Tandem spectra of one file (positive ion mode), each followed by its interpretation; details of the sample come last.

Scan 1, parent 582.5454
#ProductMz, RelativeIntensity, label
278.2845, 100, C19H36N+
266.2845, 20, C18H36N+
564.5370, 12, C36H70NO3+ (loss of H2O)
296.2946, 9, C19H38NO+
546.5250, 6, C36H68NO2+ (loss of 2 H2O)
-> Ion C36H72NO4+, likely [M+H]+ of C36H71NO4; structure open. Likely class: Sphingolipids. Confidence 0.96. It comes off at 11.2 min.

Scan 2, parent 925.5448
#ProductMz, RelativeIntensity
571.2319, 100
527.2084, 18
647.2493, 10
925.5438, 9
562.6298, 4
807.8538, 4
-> Ion formula probably C55H74N4NaO7+. This ion alone may not settle the call. Confidence 0.66. It comes off at 11.6 min.

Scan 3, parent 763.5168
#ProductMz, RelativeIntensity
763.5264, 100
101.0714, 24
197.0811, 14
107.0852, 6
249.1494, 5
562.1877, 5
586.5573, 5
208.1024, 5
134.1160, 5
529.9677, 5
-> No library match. No confident formula. Fragments with one fitting formula: 107.0852 C8H11+, 101.0714 C4H9N2O+. It comes off at 12.1 min.

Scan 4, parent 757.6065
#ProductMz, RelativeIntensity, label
757.6068, 100, C44H82N2NaO6+ (precursor)
415.3671, 28, 
669.5516, 17, C40H74N2NaO4+ (loss of C4H8O2)
416.3512, 8, 
213.2118, 2, 
-> Ion formula probably C44H82N2NaO6+. Confidence 0.76. It comes off at 12.6 min.

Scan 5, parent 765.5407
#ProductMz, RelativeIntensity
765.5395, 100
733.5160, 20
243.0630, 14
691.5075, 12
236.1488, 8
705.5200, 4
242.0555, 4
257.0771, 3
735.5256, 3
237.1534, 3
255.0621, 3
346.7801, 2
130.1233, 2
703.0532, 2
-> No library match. No confident formula. Losses from the precursor: CH4O to 733.5160, C2H4O2 to 705.5200. Fragments with one fitting formula: 130.1233 C7H16NO+. It comes off at 12.6 min.

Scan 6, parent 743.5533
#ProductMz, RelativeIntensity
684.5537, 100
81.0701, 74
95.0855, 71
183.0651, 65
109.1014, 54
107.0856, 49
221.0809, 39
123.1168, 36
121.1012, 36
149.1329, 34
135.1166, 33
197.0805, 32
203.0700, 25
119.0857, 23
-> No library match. No confident formula. Fragments with one fitting formula: 149.1329 C11H17+, 135.1166 C10H15+, 123.1168 C9H15+, 121.1012 C9H13+, 119.0857 C9H11+, 109.1014 C8H13+, 107.0856 C8H11+, 95.0855 C7H11+, 81.0701 C6H9+. It comes off at 12.6 min.

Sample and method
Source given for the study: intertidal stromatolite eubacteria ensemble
MS platform: Q Exactive
Preparation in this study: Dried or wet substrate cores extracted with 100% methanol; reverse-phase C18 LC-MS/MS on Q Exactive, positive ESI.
Setting: Middle of pool
Core depth: 1-2cm
Time: day 2
Material: stromatolite substrate core
Extract: methanol (100%)
Method: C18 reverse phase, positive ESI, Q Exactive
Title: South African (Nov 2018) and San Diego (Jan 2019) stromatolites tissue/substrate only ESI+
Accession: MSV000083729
